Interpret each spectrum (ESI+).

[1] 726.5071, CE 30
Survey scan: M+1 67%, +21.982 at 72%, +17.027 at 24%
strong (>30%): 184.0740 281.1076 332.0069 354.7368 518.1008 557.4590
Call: A weak lead: PC 32:4, C40H72NO8P, [M+H]+. tR 7.8 min.
Peaks:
184.0740 C5H15NO4P+
557.4590 C39H59NO+•

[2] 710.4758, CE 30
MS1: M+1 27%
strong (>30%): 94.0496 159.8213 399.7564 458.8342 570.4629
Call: Ion formula probably C39H69NO8P+. This scan alone may not settle the call. Much of the strong signal is not assigned to this ion. tR 7.8 min.

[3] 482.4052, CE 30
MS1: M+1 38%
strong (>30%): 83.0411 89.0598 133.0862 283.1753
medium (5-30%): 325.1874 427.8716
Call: Likely formula C25H52O7 ([M+NH4]+, ion C25H56NO7+). This scan alone may not settle the call. tR 7.8 min.
Possible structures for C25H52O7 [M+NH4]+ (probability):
CCCCCCCCCCCCCOCCOCCOCCOCCOCCOCCO 30%
CCCCCCCCCCCC(C)OCCOCCOCCOCCOCCOCCO (in silico) 4%
CC(C)CCCCCCCCCCOCCOCCOCCOCCOCCOCCO 3%
none of these 63%
Peaks:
283.1753 C12H27O7+

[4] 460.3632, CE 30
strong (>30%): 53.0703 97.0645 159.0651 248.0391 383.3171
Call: Ion formula probably C25H50NO6+. The spectrum may be mixed. tR 7.8 min.

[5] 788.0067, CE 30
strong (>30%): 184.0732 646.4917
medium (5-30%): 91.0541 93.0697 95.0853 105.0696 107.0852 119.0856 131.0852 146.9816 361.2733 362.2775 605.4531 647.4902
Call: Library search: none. Formula: undetermined. Low-mass fragments fit 131.0852 C10H11+, 119.0856 C9H11+, 107.0852 C8H11+, 105.0696 C8H9+, 95.0853 C7H11+, 93.0697 C7H9+, 91.0541 C7H7+. The spectrum may be mixed. tR 7.8 min.

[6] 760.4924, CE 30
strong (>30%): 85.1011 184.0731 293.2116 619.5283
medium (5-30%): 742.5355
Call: Ion formula probably C43H71NO8P+. This scan alone may not settle the call. The spectrum may be mixed. tR 7.8 min.
Peaks:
85.1011 C6H13+
184.0731 C5H15NO4P+

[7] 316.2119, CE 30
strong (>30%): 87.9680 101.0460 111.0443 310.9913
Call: Ion formula probably C16H30NO5+. The spectrum may be mixed. tR 7.8 min.
Peaks:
111.0443 C6H7O2+

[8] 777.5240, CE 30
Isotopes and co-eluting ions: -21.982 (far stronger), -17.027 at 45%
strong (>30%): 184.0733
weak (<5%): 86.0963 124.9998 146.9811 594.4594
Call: Ion formula C42H76NNaO8P+; adduct and structure open. Class: Glycerophospholipids. What was isolated is the M+1 isotope of that ion. tR 7.8 min.

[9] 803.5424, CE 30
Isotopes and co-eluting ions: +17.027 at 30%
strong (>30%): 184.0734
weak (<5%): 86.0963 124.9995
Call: Probably PC 38:8, C46H76NO8P, as [M+H]+. What was isolated is the M+1 isotope of that ion. tR 7.8 min.

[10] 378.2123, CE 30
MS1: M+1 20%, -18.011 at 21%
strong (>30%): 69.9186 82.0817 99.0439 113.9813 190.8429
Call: Ion formula probably C17H32NO8+. This scan alone may not settle the call. Much of the strong signal is not assigned to this ion. tR 7.8 min.

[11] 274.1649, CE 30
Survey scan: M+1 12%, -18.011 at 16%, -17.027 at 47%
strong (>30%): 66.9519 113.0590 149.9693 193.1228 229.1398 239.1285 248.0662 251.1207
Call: Ion formula C13H24NO5+; adduct and structure open. This scan alone may not settle the call. tR 7.8 min.

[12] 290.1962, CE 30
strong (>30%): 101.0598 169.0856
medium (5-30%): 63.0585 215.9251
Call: Ion formula probably C14H28NO5+. This scan alone may not settle the call. Much of the strong signal is not assigned to this ion. The spectrum may be mixed. tR 7.8 min.

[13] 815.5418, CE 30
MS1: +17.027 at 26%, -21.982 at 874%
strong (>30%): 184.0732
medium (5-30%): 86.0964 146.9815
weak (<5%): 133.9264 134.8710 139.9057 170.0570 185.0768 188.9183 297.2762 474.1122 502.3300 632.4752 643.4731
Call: Probably PE 42:9, C47H76NO8P, as [M+H]+. What was isolated is the M+1 isotope of that ion. tR 7.8 min.

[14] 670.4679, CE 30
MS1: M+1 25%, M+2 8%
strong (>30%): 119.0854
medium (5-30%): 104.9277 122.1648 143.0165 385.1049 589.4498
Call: Ion formula probably C40H64NO7+. This scan alone may not settle the call. tR 7.9 min.
Peaks:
119.0854 C9H11+

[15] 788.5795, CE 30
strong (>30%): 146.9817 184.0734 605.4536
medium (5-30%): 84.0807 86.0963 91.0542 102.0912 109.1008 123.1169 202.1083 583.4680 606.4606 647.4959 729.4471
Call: A weak lead: PS O-37:2, C43H82NO9P, [M+H]+. This scan alone may not settle the call. The spectrum may be mixed. tR 7.9 min.
Peaks:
84.0807 C5H10N+
86.0963 C5H12N+
91.0542 C7H7+
102.0912 C5H12NO+
109.1008 C8H13+
123.1169 C9H15+
184.0734 C5H15NO4P+
583.4680 C31H68O7P+
605.4536 C33H66O7P+

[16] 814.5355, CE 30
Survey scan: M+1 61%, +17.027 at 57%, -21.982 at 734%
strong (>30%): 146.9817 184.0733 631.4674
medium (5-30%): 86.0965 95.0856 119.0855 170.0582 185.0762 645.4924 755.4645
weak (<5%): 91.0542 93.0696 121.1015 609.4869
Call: Likely formula C47H76NO8P ([M+H]+, ion C47H77NO8P+). Class: Glycerophospholipids. tR 7.9 min.
Possible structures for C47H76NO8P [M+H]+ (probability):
CCC=CCC=CCC=CCC=CCC=CCCCC(=O)OC(COC(=O)CCCCCCC=CCC=CCC=CCC=CCC)COP(=O)(O)OCCN(C)C 30%
none of these 70%
Peaks:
86.0965 C5H12N+
91.0542 C7H7+
93.0696 C7H9+
95.0856 C7H11+
119.0855 C9H11+
121.1015 C9H13+
170.0582 C4H13NO4P+
184.0733 C5H15NO4P+
609.4869 C40H65O4+
631.4674 C35H68O7P+
755.4645 C44H68O8P+ (loss of C3H9N)

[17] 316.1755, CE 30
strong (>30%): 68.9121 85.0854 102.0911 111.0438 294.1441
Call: Ion formula C15H26NO6+; adduct and structure open. This scan alone may not settle the call. The spectrum may be mixed. tR 7.9 min.

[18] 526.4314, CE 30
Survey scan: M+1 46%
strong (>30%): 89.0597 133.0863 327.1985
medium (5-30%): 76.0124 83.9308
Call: Likely formula C27H56O8 ([M+NH4]+, ion C27H60NO8+). This scan alone may not settle the call. tR 7.9 min.
Possible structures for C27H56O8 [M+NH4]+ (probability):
CCCCCCCCCCCCCOCCOCCOCCOCCOCCOCCOCCO 21%
CCCCCCCCCCCC(C)OCCOCCOCCOCCOCCOCCOCCO (in silico) 5%
none of these 74%

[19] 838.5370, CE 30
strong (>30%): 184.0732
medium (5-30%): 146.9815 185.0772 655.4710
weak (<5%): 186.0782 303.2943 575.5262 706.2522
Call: Ion formula probably C47H78NNaO8P+. The spectrum may be mixed. tR 7.9 min.
Peaks:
146.9815 C2H5NaO4P+
655.4710 C44H63O4+

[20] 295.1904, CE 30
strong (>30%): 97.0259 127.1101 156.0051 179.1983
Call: Ion formula C17H27O4+; adduct and structure open. This scan alone may not settle the call. Much of the strong signal is not assigned to this ion. The spectrum may be mixed. tR 7.9 min.

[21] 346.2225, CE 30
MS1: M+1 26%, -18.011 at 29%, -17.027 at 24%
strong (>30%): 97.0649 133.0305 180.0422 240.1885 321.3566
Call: Ion formula probably C17H32NO6+. This scan alone may not settle the call. Much of the strong signal is not assigned to this ion. tR 7.9 min.

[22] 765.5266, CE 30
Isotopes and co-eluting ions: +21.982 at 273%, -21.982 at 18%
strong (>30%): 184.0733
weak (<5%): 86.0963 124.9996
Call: Tentatively CCC=CCC=CCC=CCCCCCCCC(=O)OC(COC(=O)CCCCC=CCC=CCC=CCCCCC)COP(=O)(O)OCCN(C)C or a related isomer (C43H74NO8P, [M+H]+). What was isolated is the M+1 isotope of that ion. tR 7.9 min.

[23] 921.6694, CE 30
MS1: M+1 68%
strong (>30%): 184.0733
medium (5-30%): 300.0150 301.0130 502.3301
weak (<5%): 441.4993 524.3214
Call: Probably PC 44:7;O, C52H90NO9P, as [M+NH4]+. tR 7.9 min.
Peaks:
184.0733 C5H15NO4P+
502.3301 C33H44NO3+

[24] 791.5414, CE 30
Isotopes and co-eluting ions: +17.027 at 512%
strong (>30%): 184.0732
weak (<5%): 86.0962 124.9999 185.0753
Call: Ion formula C45H77NO8P+; adduct and structure open. Class: Glycerophospholipids. What was isolated is the M+1 isotope of that ion. tR 7.9 min.

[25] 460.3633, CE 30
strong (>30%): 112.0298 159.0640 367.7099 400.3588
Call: Ion formula C25H50NO6+; adduct and structure open. This scan alone may not settle the call. Much of the strong signal is not assigned to this ion. The spectrum may be mixed. tR 7.9 min.

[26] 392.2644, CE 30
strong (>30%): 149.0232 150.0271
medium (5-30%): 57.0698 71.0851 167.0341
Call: Ion formula probably C19H38NO7+. This spectrum alone may not be enough to confirm it. The spectrum may be mixed. tR 7.9 min.
Peaks:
57.0698 C4H9+
71.0851 C5H11+
149.0232 C8H5O3+
167.0341 C8H7O4+

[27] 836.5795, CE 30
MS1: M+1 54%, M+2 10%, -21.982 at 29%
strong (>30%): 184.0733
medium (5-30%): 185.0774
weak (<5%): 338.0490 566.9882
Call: Ion formula probably C47H83NO9P+. tR 7.9 min.
Peaks:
184.0733 C5H15NO4P+

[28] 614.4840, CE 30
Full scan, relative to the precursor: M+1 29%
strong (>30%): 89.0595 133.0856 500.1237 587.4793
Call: Likely formula C31H64O10 ([M+NH4]+, ion C31H68NO10+). tR 7.9 min.
Possible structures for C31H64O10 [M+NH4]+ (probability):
CCCCCCCCCCCCCOCCOCCOCCOCCOCCOCCOCCOCCOCCO 18%
none of these 82%
Peaks:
89.0595 C4H9O2+
133.0856 C6H13O3+

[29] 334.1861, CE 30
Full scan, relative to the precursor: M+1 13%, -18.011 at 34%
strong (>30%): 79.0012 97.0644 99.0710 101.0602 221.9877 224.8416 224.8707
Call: Ion formula C15H28NO7+; adduct and structure open. This scan alone may not settle the call. Much of the strong signal is not assigned to this ion. tR 7.9 min.

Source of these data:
Organism: Caenorhabditis elegans
Acquired on: Thermo Orbitrap ID-X Tribrid
Run details: medium: NGM plates with OP50, 51 mM NaCl; material: whole worms (day 1 adults); time: day 1 adult; genotype: wild type; method: positive mode lipidomics, C18; chromatography: Reversed phase; Thermo Accucore Vanquish C18+ UHPLC (100 x 2.1mm, 1.5um)
Data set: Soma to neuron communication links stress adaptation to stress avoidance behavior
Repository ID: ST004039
